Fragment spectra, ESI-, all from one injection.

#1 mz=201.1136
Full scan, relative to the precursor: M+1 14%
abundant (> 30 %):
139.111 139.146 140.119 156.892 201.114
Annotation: Tentative composition C10H17O4-. A better scan would help confirm this. Much of the strong signal is not assigned to this ion. Retention 5.7 min. CE 15.

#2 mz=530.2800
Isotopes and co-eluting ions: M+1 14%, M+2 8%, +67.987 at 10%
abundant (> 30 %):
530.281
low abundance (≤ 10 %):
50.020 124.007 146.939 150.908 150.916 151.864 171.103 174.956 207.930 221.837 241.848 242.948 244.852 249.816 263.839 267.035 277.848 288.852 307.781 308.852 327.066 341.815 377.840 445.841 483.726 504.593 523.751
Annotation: Tentative composition C26H44NO8S-. A better scan would help confirm this. Retention 5.8 min. CE 15.

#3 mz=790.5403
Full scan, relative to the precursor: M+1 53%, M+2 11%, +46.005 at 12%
abundant (> 30 %):
283.243 [C21H31-] 283.264 [C18H35O2-] 327.236 790.542 [C45H77NO8P- precursor]
less abundant (10–30 %):
255.232 284.248 329.245 480.311
low abundance (≤ 10 %):
112.987 137.136 168.043 [C4H11NO4P-] 171.102 [C9H15O3-] 209.122 253.217 [C16H29O2-] 270.843 281.246 281.255 282.255 282.280 [C18H36NO-] 283.236 284.270 303.234 [C20H31O2-] 328.239 346.669 553.071 584.549 628.959 730.570
Annotation: Tentative composition C45H77NO8P-. This spectrum alone may not be enough to confirm it. Confidence 0.71. Retention 6.1 min. CE 15.

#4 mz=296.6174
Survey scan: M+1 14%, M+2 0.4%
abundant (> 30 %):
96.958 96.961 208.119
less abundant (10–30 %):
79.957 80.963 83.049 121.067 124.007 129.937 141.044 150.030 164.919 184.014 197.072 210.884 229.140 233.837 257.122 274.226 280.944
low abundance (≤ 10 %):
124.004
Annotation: Likely multiply charged ion. Another ion of the same compound would help confirm this. Confidence 0.90. Retention 6.4 min. CE 15.

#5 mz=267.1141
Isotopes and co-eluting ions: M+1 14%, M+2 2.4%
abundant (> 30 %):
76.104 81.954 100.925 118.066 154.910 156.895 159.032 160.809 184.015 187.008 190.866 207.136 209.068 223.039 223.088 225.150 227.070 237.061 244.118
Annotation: Tentative composition C16H15N2O2-. A better scan would help confirm this. Much of the strong signal is not assigned to this ion. Retention 7.2 min. CE 15.

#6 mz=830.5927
abundant (> 30 %):
279.234 [C18H31O2-] 281.249 [C18H33O2-] 283.264 [C18H35O2-] 770.573 [C43H81NO8P- (loss of C2H4O2)] 771.641 772.644
less abundant (10–30 %):
168.043 [C4H11NO4P-] 280.238 327.234 [C22H31O2-] 762.508 771.575 772.587 [C43H83NO8P- (loss of C2H2O2)]
low abundance (≤ 10 %):
78.959 152.995 [C3H6O5P-] 255.235 283.242 [C21H31-] 284.269 303.233 [C20H31O2-] 435.257 747.501 763.508 764.524 [C43H75NO8P- (loss of C2H10O2)] 769.620 769.634 770.626 773.593 773.655 830.593 [C45H85NO10P- precursor]
Annotation: Ion formula C45H85NO10P-; adduct and structure open. Likely class: Glycerophospholipids. Confidence 0.93. The spectrum may be mixed. Retention 7.3 min. CE 15.

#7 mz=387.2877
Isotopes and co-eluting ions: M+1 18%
abundant (> 30 %):
102.056 [C4H8NO2-] 283.277 [C17H35N2O-]
less abundant (10–30 %):
238.219 [C15H28NO-] 284.280 319.232 327.266 [C18H35N2O3- (loss of C2H4O2)]
low abundance (≤ 10 %):
57.994 [CNO2-] 93.872 98.117 162.211 198.186 [C12H24NO-] 211.205 239.221 253.010 262.032 273.825 277.769 289.695 297.293 [C18H37N2O- (loss of C2H2O4)] 320.239 328.274 333.877 339.014 346.418 357.169 363.998 367.736 369.062
Annotation: [M+HCOO]- of C19H38N2O3; a weak lead is Lauramidopropyl betaine, CCCCCCCCCCCC(=O)NCCC[N+](C)(C)CC(=O)[O-] or something close to it. Confidence 0.56. Retention 7.4 min. CE 15.
Possible structures for C19H38N2O3 [M+HCOO]- (probability): Lauramidopropyl betaine, CCCCCCCCCCCC(=O)NCCC[N+](C)(C)CC(=O)[O-] (0.56) | N-[3-(4-oxidomorpholin-4-ium-4-yl)propyl]dodecanamide, CCCCCCCCCCCC(=O)NCCC[N+]1([O-])CCOCC1 (0.10) | not listed (0.34)

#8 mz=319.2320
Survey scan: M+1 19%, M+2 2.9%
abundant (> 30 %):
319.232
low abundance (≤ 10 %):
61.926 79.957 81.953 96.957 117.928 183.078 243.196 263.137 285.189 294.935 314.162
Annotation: Candidate ion formulas, none certain: C17H35O3S- (30% of fragment height). Retention 7.5 min. CE 15.

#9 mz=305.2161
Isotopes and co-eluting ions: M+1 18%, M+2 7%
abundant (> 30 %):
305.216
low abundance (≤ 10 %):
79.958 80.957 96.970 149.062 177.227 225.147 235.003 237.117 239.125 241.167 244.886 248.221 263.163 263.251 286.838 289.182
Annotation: [M-H]- of C16H34O3S; a weak lead is 1-Hexadecanesulfonic acid, CCCCCCCCCCCCCCCCS(=O)(=O)O or something close to it. Retention 7.8 min. CE 15.

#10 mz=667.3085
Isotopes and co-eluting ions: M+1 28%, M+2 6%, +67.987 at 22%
abundant (> 30 %):
283.264 [C18H35O2-] 599.321 600.325
less abundant (10–30 %):
152.996 241.012
low abundance (≤ 10 %):
78.959 284.269 315.048 419.262 601.328 667.310 [C28H53NaO14P- precursor]
Annotation: Probably LPI 18:0, C27H53O12P, as [M-H+HCOONa]-. Another ion of the same compound would help confirm this. Confidence 0.79. Retention 7.9 min. CE 15.

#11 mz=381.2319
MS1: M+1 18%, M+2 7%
abundant (> 30 %):
381.232 [C18H37O6S- precursor]
low abundance (≤ 10 %):
79.957 95.951 96.960 [HO4S-] 122.976 [C2H3O4S-]
Annotation: [M-H]- of C18H38O6S; a weak lead is 2-(2-tetradecoxyethoxy)ethyl hydrogen sulfate, CCCCCCCCCCCCCCOCCOCCOS(=O)(=O)O or something close to it. Likely class: Organic sulfuric acids and derivatives. Confidence 0.59. Retention 7.9 min. CE 15.
Possible structures for C18H38O6S [M-H]- (probability): 2-(2-tetradecoxyethoxy)ethyl hydrogen sulfate, CCCCCCCCCCCCCCOCCOCCOS(=O)(=O)O (0.59) | not listed (0.41)

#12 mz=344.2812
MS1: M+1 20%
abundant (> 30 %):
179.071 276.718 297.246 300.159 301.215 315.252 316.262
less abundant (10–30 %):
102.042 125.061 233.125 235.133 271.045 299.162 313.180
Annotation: Ion formula C19H38NO4-; adduct and structure open. Much of the strong signal is not assigned to this ion. Retention 8.2 min. CE 15.

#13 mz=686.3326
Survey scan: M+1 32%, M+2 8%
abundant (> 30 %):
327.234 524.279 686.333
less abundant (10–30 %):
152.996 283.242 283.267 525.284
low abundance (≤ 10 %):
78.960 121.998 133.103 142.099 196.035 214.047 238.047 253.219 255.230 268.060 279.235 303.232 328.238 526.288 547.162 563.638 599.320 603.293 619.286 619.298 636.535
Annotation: Precursor loses C6H10O5 to 524.279. Retention 8.2 min. CE 15.

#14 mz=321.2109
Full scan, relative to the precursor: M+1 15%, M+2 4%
abundant (> 30 %):
321.211 [C16H33O4S- precursor]
less abundant (10–30 %):
96.960 [HO4S-]
low abundance (≤ 10 %):
68.917 97.959 98.956 136.051 183.011 185.102 204.230 261.223 307.144 310.911
Annotation: Tentative composition C16H33O4S-. Another ion of the same compound would help confirm this. Confidence 0.66. Retention 8.3 min. CE 15.

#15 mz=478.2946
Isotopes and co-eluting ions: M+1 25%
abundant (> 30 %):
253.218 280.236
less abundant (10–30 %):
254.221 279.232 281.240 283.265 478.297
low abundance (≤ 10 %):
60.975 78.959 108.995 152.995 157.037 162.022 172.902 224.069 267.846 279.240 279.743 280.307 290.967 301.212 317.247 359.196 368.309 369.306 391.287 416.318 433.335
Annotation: Ion formula C23H45NO7P-; adduct and structure open. A better scan would help confirm this. Retention 8.3 min. CE 15.

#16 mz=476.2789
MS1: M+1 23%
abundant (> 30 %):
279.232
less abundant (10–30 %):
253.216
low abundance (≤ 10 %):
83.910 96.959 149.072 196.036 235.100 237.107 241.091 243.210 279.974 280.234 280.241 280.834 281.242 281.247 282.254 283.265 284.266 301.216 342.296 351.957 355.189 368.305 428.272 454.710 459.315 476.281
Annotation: Ion formula C23H43NO7P-; adduct and structure open. Retention 8.4 min. CE 15.

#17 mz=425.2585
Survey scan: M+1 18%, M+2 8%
abundant (> 30 %):
425.258 [C20H41O7S- precursor]
low abundance (≤ 10 %):
79.957 96.959 [HO4S-] 122.977 [C2H3O4S-]
Annotation: Tentative composition C20H41O7S-. A better scan would help confirm this. Confidence 0.88. Retention 8.4 min. CE 15.
Possible structures for C20H42O7S [M-H]- (probability): 2-[2-(2-tetradecoxyethoxy)ethoxy]ethyl hydrogen sulfate, CCCCCCCCCCCCCCOCCOCCOCCOS(=O)(=O)O (0.38) | [2-(2-hydroxyethoxy)-3-octoxydecyl] hydrogen sulfate, CCCCCCCCOC(CCCCCCC)C(COS(=O)(=O)O)OCCO (0.12) | 1,1,1-triethoxytetradecan-2-yl hydrogen sulfate, CCCCCCCCCCCCC(OS(=O)(=O)O)C(OCC)(OCC)OCC (0.03) | 1-[2-(2-dodecoxyethoxy)ethoxy]butan-2-yl hydrogen sulfate, CCCCCCCCCCCCOCCOCCOCC(CC)OS(=O)(=O)O (0.03) | not listed (0.44)

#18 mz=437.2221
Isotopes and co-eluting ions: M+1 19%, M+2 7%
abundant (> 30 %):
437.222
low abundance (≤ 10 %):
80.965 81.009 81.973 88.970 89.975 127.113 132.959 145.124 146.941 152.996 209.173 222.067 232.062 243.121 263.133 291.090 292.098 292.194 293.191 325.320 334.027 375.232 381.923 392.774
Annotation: No annotation. Retention 8.5 min. CE 15.

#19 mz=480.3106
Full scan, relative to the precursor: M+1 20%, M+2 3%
abundant (> 30 %):
255.234 [C16H31O2-]
less abundant (10–30 %):
152.996 [C3H6O5P-] 256.239 265.149 480.308 [C23H47NO7P- precursor]
low abundance (≤ 10 %):
76.999 96.963 132.904 165.130 194.911 214.049 221.175 246.870 255.788 269.936 274.289 282.251 283.253 283.264 [C18H35O2-] 283.309 284.270 314.957 316.118 322.240 331.268 367.251 423.207 433.336
Annotation: Tentative composition C23H47NO7P-. Likely class: Glycerophospholipids. Confidence 0.58. Retention 8.7 min. CE 15.
Possible structures for C23H48NO7P [M-H]- (probability): CCCCCCCCCCCCCCCC(=O)OCC(O)COP(=O)(O)OCCN(C)C (0.22) | CCCCCCCCCCCCCCCC(=O)OC(COCC)COP(=O)(O)OCCN (0.12) | CCCCCCCCCCCCCCCC(=O)OCC(CO)OP(=O)(O)OCCN(C)C (0.04) | CCCCCCCCCCCCCCCCCC(=O)OCC(CO)OP(=O)(O)OCCN (0.03) | not listed (0.59)

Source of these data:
Mass spectrometer: Waters SYNAPT G2-S
